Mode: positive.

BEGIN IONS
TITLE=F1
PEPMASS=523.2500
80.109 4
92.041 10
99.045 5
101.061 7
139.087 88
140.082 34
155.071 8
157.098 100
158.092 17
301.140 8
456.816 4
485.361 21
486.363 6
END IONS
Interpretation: Small ions: 140.082 C6H10N3O+, 99.045 C5H7O2+. RT 5.3 min.

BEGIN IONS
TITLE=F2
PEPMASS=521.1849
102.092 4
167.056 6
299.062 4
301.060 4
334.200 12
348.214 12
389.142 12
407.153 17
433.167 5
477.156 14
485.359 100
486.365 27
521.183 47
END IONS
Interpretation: Best ion formula, uncertain: C20H34NaO14+. Another ion of the same compound would help confirm this. Much of the strong signal is not assigned to this ion. RT 5.6 min.

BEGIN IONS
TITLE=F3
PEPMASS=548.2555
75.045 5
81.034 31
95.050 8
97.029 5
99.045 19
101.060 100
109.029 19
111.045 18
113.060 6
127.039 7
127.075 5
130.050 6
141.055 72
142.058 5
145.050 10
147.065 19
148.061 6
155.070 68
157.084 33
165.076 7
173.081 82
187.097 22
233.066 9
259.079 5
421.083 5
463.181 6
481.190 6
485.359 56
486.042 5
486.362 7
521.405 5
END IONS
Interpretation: Small ions: 130.050 C5H8NO3+, 81.034 C5H5O+. RT 5.7 min.

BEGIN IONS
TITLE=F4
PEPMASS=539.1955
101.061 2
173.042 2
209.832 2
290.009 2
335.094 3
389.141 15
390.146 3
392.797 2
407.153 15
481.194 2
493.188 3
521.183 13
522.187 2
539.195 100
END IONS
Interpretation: Best ion formula, uncertain: C20H36NaO15+. This scan alone may not settle the call. RT 5.5 min.
Fragment ions: 101.061 C5H9O2+; 173.042 C5H10NaO5+; 389.141 C15H26NaO10+; 407.153 C15H28NaO11+; 493.188 C19H34NaO13+; 539.195 precursor

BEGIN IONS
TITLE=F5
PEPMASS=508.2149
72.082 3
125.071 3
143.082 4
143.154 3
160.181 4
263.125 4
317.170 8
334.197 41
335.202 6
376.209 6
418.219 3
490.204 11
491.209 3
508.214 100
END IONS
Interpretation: C20H34N3O12+; most likely C20H33N3O12 as [M+H]+. No structure assigned. RT 4.8 min.
Possible structures for C20H33N3O12 [M+H]+ (probability): O=C(O)CC(O)(CC(=O)NCCCCNCCCCNC(=O)CC(O)(CC(=O)O)C(=O)O)C(=O)O (in silico) 0.15; something else 0.85
Fragment ions: 72.082 C4H10N+; 125.071 C6H9N2O+; 143.082 C6H11N2O2+; 143.154 C8H19N2+; 160.181 C8H22N3+; 263.125 C10H19N2O6+; 317.170 C14H25N2O6+; 334.197 C14H28N3O6+; 376.209 C16H30N3O7+; 418.219 C18H32N3O8+; 490.204 C20H32N3O11+; 508.214 precursor

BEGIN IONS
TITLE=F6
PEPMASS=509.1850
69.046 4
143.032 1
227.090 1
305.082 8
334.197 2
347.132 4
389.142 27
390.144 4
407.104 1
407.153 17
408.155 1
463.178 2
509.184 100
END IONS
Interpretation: Mass differences fit C6H10O5 to 347.132. Small ions: 69.046 C3H5N2+. RT 5.7 min.

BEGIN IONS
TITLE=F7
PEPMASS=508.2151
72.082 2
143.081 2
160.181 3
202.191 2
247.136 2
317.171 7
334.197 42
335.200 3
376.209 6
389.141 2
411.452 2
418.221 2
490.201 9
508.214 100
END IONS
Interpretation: C20H34N3O12+; most likely C20H33N3O12 as [M+H]+. No structure assigned. RT 4.9 min.
Possible structures for C20H33N3O12 [M+H]+ (probability): O=C(O)CC(O)(CC(=O)NCCCCNCCCCNC(=O)CC(O)(CC(=O)O)C(=O)O)C(=O)O (in silico) 0.15; something else 0.85
Fragment ions: 72.082 C4H10N+; 143.081 C6H11N2O2+; 160.181 C8H22N3+; 202.191 C10H24N3O+; 247.136 C15H19O3+; 317.171 C14H25N2O6+; 334.197 C14H28N3O6+; 376.209 C16H30N3O7+; 389.141 C12H25N2O12+; 418.221 C18H32N3O8+; 508.214 precursor

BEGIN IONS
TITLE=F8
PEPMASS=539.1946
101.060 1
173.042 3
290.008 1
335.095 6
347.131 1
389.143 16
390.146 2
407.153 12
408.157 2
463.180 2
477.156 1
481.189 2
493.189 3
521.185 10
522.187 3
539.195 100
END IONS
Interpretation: Best ion formula, uncertain: C20H36NaO15+. This scan alone may not settle the call. RT 5.6 min.
Fragment ions: 101.060 C5H9O2+; 173.042 C5H10NaO5+; 335.095 C11H20NaO10+; 347.131 C13H24NaO9+; 389.143 C15H26NaO10+; 407.153 C15H28NaO11+; 463.180 C18H32NaO12+; 481.189 C18H34NaO13+; 493.189 C19H34NaO13+; 521.185 C20H34NaO14+; 539.195 precursor

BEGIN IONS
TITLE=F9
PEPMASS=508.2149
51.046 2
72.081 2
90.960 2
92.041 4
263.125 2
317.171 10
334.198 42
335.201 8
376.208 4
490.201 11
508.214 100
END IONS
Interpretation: C20H34N3O12+; most likely C20H33N3O12 as [M+H]+. No structure assigned. RT 5.0 min.
Possible structures for C20H33N3O12 [M+H]+ (probability): O=C(O)CC(O)(CC(=O)NCCCCNCCCCNC(=O)CC(O)(CC(=O)O)C(=O)O)C(=O)O (in silico) 0.15; something else 0.85
Fragment ions: 72.081 C4H10N+; 263.125 C10H19N2O6+; 317.171 C14H25N2O6+; 334.198 C14H28N3O6+; 376.208 C16H30N3O7+; 508.214 precursor

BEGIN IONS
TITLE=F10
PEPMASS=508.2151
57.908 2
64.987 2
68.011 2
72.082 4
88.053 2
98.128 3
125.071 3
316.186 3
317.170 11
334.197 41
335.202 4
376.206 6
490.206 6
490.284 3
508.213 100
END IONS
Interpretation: Best ion formula, uncertain: C20H34N3O12+. RT 5.2 min.
Possible structures for C20H33N3O12 [M+H]+ (probability): O=C(O)CC(O)(CC(=O)NCCCCNCCCCNC(=O)CC(O)(CC(=O)O)C(=O)O)C(=O)O (in silico) 0.15; something else 0.85
Fragment ions: 64.987 HO4+; 72.082 C4H10N+; 125.071 C6H9N2O+; 317.170 C14H25N2O6+; 334.197 C14H28N3O6+; 490.206 C20H32N3O11+; 508.213 precursor

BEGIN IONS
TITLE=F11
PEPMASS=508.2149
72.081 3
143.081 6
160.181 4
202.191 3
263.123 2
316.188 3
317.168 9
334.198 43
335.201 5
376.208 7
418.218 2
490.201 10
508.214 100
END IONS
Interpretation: C20H34N3O12+; most likely C20H33N3O12 as [M+H]+. No structure assigned. RT 4.8 min.
Possible structures for C20H33N3O12 [M+H]+ (probability): O=C(O)CC(O)(CC(=O)NCCCCNCCCCNC(=O)CC(O)(CC(=O)O)C(=O)O)C(=O)O (in silico) 0.15; something else 0.85
Fragment ions: 72.081 C4H10N+; 143.081 C6H11N2O2+; 160.181 C8H22N3+; 202.191 C10H24N3O+; 263.123 C10H19N2O6+; 316.188 C14H26N3O5+; 334.198 C14H28N3O6+; 376.208 C16H30N3O7+; 508.214 precursor

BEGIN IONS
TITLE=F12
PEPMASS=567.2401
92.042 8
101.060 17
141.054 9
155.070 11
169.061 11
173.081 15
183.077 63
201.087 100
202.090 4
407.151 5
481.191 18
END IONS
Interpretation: Formula candidates: C23H39N2O14+ (score 0.30, explains 87%). RT 5.7 min.

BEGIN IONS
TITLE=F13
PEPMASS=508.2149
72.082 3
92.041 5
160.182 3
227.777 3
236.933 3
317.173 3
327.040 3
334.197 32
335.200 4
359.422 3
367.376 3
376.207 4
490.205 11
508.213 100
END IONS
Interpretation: Best ion formula, uncertain: C20H34N3O12+. RT 5.1 min.
Possible structures for C20H33N3O12 [M+H]+ (probability): O=C(O)CC(O)(CC(=O)NCCCCNCCCCNC(=O)CC(O)(CC(=O)O)C(=O)O)C(=O)O (in silico) 0.15; something else 0.85
Fragment ions: 72.082 C4H10N+; 160.182 C8H22N3+; 317.173 C14H25N2O6+; 334.197 C14H28N3O6+; 376.207 C16H30N3O7+; 490.205 C20H32N3O11+; 508.213 precursor

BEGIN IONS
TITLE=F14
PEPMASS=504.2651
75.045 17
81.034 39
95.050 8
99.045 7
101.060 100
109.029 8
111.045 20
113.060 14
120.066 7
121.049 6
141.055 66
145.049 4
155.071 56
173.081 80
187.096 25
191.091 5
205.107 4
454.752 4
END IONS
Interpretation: Small ions: 120.066 C4H10NO3+, 75.045 C3H7O2+. RT 5.7 min.

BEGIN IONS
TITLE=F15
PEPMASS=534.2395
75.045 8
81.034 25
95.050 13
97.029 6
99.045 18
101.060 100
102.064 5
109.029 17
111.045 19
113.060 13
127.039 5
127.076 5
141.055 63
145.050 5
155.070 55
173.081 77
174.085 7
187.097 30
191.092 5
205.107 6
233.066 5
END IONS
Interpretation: Best ion formula, uncertain: C20H40NO15+. RT 5.7 min.
Fragment ions: 75.045 C3H7O2+; 81.034 C5H5O+; 95.050 C6H7O+; 97.029 C5H5O2+; 99.045 C5H7O2+; 101.060 C5H9O2+; 109.029 C6H5O2+; 111.045 C6H7O2+; 113.060 C6H9O2+; 127.039 C6H7O3+; 127.076 C7H11O2+; 141.055 C7H9O3+; 145.050 C6H9O4+; 155.070 C8H11O3+; 173.081 C8H13O4+; 187.097 C9H15O4+; 191.092 C8H15O5+; 205.107 C9H17O5+; 233.066 C9H13O7+

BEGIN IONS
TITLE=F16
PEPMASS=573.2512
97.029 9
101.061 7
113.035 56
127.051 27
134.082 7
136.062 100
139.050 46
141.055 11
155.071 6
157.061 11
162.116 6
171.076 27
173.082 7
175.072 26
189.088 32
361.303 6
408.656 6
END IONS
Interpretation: Small ions: 157.061 C6H9N2O3+, 139.050 C6H7N2O2+, 134.082 C5H12NO3+, 113.035 C4H5N2O2+. RT 5.6 min.

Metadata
Organism or sample type: Nostoc punctiforme
Acquired on: Q Exactive
Study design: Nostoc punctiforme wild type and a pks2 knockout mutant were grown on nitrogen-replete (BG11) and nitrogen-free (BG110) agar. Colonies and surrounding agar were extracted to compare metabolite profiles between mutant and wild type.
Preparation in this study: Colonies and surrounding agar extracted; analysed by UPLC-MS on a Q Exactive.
Genotype: pks2 knockout
Strain: ATCC 29133 (PCC 73102)
Extract: colony and surrounding agar
Project: Nostoc punctiforme ATCC 29133
